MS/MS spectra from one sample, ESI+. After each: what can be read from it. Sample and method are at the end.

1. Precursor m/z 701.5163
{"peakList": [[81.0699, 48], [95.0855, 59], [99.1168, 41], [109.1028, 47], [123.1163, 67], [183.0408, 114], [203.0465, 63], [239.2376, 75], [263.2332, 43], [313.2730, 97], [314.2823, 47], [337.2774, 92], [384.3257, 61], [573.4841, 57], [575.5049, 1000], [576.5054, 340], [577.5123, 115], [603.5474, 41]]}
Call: Tentatively 1-palmitoyl-2-linoleoyl-glycero-3-phosphoethanol, CCCCCC=CCC=CCCCCCCCC(=O)OC(COC(=O)CCCCCCCCCCCCCCC)COP(=O)(O)OCC or a related isomer (C39H73O8P, [M+H]+). Likely class: Glycerophospholipids. tR 11.2 min.
Fragment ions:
- m/z 81.0699 C6H9+
- m/z 95.0855 C7H11+
- m/z 99.1168 C7H15+
- m/z 123.1163 C9H15+
- m/z 183.0408 C5H12O5P+
- m/z 203.0465 C8H12O4P+
- m/z 239.2376 C16H31O+
- m/z 313.2730 C19H37O3+
- m/z 573.4841 C37H65O4+ (loss of C2H9O4P)
- m/z 575.5049 C37H67O4+ (loss of C2H7O4P)
Chance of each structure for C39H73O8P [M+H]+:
- 1-palmitoyl-2-linoleoyl-glycero-3-phosphoethanol, CCCCCC=CCC=CCCCCCCCC(=O)OC(COC(=O)CCCCCCCCCCCCCCC)COP(=O)(O)OCC: 0.55
- CCCCCC=CCC=CCCCCCCCC(=O)OCC(COP(=O)(O)OCC)OC(=O)CCCCCCCCCCCCCCC: 0.13
- CCCCCC=CCC=CCCCCCCCC(=O)OC(COC(=O)C(C)CCCCCCCCCCCCC)COP(=O)(O)OCC: 0.03
- something else: 0.29

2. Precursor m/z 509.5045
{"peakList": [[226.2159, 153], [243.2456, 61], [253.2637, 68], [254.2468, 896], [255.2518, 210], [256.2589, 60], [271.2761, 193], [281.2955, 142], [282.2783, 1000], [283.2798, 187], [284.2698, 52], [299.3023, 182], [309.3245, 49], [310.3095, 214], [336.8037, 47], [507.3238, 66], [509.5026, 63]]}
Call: Tentatively N-[2-(tetradecanoylamino)ethyl]hexadecanamide, CCCCCCCCCCCCCCCC(=O)NCCNC(=O)CCCCCCCCCCCCC or a related isomer (C32H64N2O2, [M+H]+). Likely class: Fatty Acyls. tR 11.2 min.
Fragment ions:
- m/z 226.2159 C14H28NO+
- m/z 253.2637 C16H33N2+
- m/z 254.2468 C16H32NO+
- m/z 281.2955 C18H37N2+
- m/z 282.2783 C18H36NO+
- m/z 309.3245 C20H41N2+
- m/z 310.3095 C20H40NO+ (loss of C12H25NO)
- m/z 509.5026 C32H65N2O2+ precursor
Chance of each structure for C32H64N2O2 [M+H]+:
- N-[2-(tetradecanoylamino)ethyl]hexadecanamide, CCCCCCCCCCCCCCCC(=O)NCCNC(=O)CCCCCCCCCCCCC: 0.50
- something else: 0.50

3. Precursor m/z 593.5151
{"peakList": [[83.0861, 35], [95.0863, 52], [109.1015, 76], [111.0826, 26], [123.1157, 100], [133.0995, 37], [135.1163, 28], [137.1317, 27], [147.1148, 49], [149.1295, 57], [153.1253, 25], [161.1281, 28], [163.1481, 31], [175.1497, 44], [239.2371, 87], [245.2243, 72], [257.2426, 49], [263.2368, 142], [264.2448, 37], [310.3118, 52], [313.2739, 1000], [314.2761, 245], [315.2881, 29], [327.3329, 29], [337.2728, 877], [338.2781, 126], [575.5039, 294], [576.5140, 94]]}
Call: Best ion formula, uncertain: C37H69O5+. tR 10.6 min.
Fragment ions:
- m/z 95.0863 C7H11+
- m/z 109.1015 C8H13+
- m/z 123.1157 C9H15+
- m/z 239.2371 C16H31O+
- m/z 245.2243 C18H29+
- m/z 263.2368 C18H31O+
- m/z 313.2739 C19H37O3+
- m/z 337.2728 C21H37O3+
- m/z 575.5039 C37H67O4+ (loss of H2O)

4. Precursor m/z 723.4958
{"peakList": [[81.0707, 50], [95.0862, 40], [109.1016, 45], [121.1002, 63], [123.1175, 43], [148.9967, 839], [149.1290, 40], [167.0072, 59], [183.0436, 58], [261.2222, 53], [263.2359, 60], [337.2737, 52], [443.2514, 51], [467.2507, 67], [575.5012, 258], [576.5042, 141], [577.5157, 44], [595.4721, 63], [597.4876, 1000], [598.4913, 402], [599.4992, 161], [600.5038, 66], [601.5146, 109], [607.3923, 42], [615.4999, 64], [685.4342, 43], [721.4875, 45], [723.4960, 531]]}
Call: Tentatively CCCCCC=CCC=CCCCCCCCC(=O)OCC(COP(=O)(O)OCC)OC(=O)CCCCCCCCCCCCCCC or a related isomer (C39H73O8P, [M+Na]+). tR 11.1 min.
Fragment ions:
- m/z 81.0707 C6H9+
- m/z 109.1016 C8H13+
- m/z 121.1002 C9H13+
- m/z 123.1175 C9H15+
- m/z 148.9967 C2H7NaO4P+
- m/z 167.0072 C2H9NaO5P+
- m/z 183.0436 C12H7O2+
- m/z 261.2222 C18H29O+
- m/z 263.2359 C18H31O+
- m/z 337.2737 C21H37O3+
- m/z 467.2507 C23H41NaO6P+
- m/z 595.4721 C32H68O7P+ (loss of C7H5NaO)
- m/z 599.4992 C37H68NaO4+ (loss of C2H5O4P)
- m/z 601.5146 C37H70NaO4+ (loss of C2H3O4P)
- m/z 615.4999 C39H67O5+ (loss of H6NaO3P)
- m/z 723.4960 C39H73NaO8P+ precursor
Chance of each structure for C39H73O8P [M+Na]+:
- 1-palmitoyl-2-linoleoyl-glycero-3-phosphoethanol, CCCCCC=CCC=CCCCCCCCC(=O)OC(COC(=O)CCCCCCCCCCCCCCC)COP(=O)(O)OCC: 0.30
- CCCCCC=CCC=CCCCCCCCC(=O)OCC(COP(=O)(O)OCC)OC(=O)CCCCCCCCCCCCCCC: 0.20
- CCCCCC=CCC=CCCCCCCCC(=O)OC(COC(=O)C(C)CCCCCCCCCCCCC)COP(=O)(O)OCC: 0.04
- something else: 0.46

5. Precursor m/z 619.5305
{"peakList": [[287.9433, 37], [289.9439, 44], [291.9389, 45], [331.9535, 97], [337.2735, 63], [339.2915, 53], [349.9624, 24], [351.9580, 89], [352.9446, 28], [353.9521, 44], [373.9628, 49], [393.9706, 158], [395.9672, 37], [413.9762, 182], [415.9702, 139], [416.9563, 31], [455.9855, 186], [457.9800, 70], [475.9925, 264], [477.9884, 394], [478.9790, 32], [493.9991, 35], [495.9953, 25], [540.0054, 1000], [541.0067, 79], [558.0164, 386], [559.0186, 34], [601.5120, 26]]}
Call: Best ion formula, uncertain: C39H71O5+. Much of the strong signal is not assigned to this ion. tR 10.7 min.

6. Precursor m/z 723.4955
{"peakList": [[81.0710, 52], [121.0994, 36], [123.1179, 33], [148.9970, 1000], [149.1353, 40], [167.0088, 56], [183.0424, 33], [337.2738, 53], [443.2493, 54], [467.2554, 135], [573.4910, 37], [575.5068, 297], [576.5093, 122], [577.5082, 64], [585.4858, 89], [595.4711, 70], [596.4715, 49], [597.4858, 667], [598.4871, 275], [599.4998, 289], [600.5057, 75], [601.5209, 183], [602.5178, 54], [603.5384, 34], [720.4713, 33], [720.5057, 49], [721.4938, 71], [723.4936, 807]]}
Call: Tentatively CCCCCC=CCC=CCCCCCCCC(=O)OCC(COP(=O)(O)OCC)OC(=O)CCCCCCCCCCCCCCC or a related isomer (C39H73O8P, [M+Na]+). Likely class: Glycerophospholipids. tR 10.6 min.
Fragment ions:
- m/z 148.9970 C2H7NaO4P+
- m/z 337.2738 C21H37O3+
- m/z 443.2493 C21H41NaO6P+
- m/z 599.4998 C37H68NaO4+ (loss of C2H5O4P)
- m/z 723.4936 C39H73NaO8P+ precursor
Chance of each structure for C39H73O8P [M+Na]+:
- 1-palmitoyl-2-linoleoyl-glycero-3-phosphoethanol, CCCCCC=CCC=CCCCCCCCC(=O)OC(COC(=O)CCCCCCCCCCCCCCC)COP(=O)(O)OCC: 0.30
- CCCCCC=CCC=CCCCCCCCC(=O)OCC(COP(=O)(O)OCC)OC(=O)CCCCCCCCCCCCCCC: 0.20
- CCCCCC=CCC=CCCCCCCCC(=O)OC(COC(=O)C(C)CCCCCCCCCCCCC)COP(=O)(O)OCC: 0.04
- something else: 0.46

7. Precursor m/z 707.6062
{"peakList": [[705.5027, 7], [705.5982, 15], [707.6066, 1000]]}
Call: Best ion formula, uncertain: C44H84ClN2S+. This scan alone may not settle the call. tR 11.1 min.

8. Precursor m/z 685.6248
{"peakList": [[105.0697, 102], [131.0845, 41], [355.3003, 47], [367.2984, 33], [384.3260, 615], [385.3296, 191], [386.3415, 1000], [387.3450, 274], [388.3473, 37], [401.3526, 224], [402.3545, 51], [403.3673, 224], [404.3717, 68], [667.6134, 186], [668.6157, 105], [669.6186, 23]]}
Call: Best ion formula, uncertain: C44H81N2O3+. tR 11.1 min.
Fragment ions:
- m/z 105.0697 C8H9+
- m/z 131.0845 C10H11+
- m/z 355.3003 C25H39O+
- m/z 384.3260 C26H42NO+
- m/z 386.3415 C26H44NO+
- m/z 401.3526 C26H45N2O+
- m/z 403.3673 C26H47N2O+
- m/z 667.6134 C44H79N2O2+ (loss of H2O)
- m/z 668.6157 C44H80N2O2+•
Chance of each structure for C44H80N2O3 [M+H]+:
- CCCCCCCCCCCCCCCCCC(=O)NCc1cccc(CNC(=O)CCCCCCCCCCC(O)CCCCCC)c1: 0.26
- something else: 0.74

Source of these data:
Source given for the study: food metagenome
MS platform: maXis
Food category: food_source_plant
Material: Orange_peel
Method: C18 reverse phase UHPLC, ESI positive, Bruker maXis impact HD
Extract: ethanol-water (19:1)
Setting: solid material, frozen
Project: GFOP - Food - Beverage - Data set 1
Tags: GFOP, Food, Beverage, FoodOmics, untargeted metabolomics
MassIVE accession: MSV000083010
